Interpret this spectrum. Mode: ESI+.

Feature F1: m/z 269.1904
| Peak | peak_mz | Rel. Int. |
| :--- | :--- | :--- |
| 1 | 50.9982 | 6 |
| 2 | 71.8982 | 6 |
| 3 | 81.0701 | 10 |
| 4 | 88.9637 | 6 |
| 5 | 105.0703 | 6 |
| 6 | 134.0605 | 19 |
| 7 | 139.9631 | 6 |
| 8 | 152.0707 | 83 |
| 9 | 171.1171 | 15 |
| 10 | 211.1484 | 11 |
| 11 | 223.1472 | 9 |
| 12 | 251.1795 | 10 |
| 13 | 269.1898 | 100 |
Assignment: Neutral losses: H2O to 251.1795. Low-mass fragments fit 171.1171 C13H15+, 105.0703 C8H9+, 81.0701 C6H9+. RT = 168 s

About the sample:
Source given for the study: environmental samples
MS platform: Q Exactive
Preparation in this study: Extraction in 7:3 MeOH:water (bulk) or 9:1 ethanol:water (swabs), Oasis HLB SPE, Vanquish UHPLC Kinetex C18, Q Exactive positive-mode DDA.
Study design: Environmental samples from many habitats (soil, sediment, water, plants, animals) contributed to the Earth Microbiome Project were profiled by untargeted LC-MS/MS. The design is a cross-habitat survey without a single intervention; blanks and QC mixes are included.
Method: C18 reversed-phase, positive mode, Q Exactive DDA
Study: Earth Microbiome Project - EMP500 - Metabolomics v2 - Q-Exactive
Tags: Earth Microbiome Project, Sequencing, Soil, Sediment, Animal, Water
Accession: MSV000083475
